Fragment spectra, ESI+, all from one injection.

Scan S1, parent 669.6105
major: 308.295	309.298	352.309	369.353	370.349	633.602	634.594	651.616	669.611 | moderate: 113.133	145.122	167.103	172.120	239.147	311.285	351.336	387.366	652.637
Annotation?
Low-mass fragments fit 113.133 C8H17+. No confident formula. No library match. tR 491 s.

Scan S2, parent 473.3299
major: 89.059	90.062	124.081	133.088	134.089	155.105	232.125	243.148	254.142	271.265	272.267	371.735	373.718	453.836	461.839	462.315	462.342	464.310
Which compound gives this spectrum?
Low-mass fragments fit 89.059 C4H9O2+. Often a marker: 89.059 (polyethylene glycol unit); isomers are possible. No confident formula. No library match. tR 423 s.

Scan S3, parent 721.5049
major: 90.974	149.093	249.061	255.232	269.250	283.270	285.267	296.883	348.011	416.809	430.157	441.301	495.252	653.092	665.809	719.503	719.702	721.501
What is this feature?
Best ion formula, uncertain: C44H70N2O4P+. Another ion of the same compound would help confirm this. tR 548 s.

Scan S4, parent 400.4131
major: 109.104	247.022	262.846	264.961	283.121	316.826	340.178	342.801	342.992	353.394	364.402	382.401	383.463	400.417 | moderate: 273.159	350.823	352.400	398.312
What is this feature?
Best ion formula, uncertain: C25H54NO2+. This scan alone may not settle the call. Much of the strong signal is not assigned to this ion. tR 496 s.

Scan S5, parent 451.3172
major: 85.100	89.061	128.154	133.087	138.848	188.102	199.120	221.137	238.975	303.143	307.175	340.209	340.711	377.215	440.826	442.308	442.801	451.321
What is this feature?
The ion is C25H48KO4+. Another ion of the same compound would help confirm this. Much of the strong signal is not assigned to this ion. tR 425 s.

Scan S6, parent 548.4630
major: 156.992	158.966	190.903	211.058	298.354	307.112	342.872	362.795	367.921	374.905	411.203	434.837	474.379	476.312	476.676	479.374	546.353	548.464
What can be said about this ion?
Best ion formula, uncertain: C32H63NNaO4+. Another ion of the same compound would help confirm this. Much of the strong signal is not assigned to this ion. tR 565 s.

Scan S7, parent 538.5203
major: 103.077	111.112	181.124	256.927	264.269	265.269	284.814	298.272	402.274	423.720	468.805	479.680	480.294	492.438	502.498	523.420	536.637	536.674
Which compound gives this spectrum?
Best ion formula, uncertain: C34H68NO3+. Much of the strong signal is not assigned to this ion. tR 520 s.

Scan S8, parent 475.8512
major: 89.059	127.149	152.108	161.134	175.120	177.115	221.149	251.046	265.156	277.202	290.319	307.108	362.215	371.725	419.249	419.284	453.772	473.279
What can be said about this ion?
Low-mass fragments fit 127.149 C9H19+, 89.059 C4H9O2+. Often a marker: 89.059 (polyethylene glycol unit); isomers are possible. No confident formula. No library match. tR 462 s.

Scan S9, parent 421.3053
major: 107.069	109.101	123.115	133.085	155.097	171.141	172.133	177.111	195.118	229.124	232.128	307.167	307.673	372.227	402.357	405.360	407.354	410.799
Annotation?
Low-mass fragments fit 107.069 C4H11O3+. No confident formula. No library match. tR 467 s.

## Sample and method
Organism or sample type: Homo sapiens
Mass spectrometer: maXis
Study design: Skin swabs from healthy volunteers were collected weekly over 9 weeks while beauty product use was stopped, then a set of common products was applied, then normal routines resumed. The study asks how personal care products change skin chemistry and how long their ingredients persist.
This injection: time: week 1.5; material: skin swab, Foot; treatment: no beauty products; method: C18 positive ESI, maXis Q-TOF; clinical group: healthy
Data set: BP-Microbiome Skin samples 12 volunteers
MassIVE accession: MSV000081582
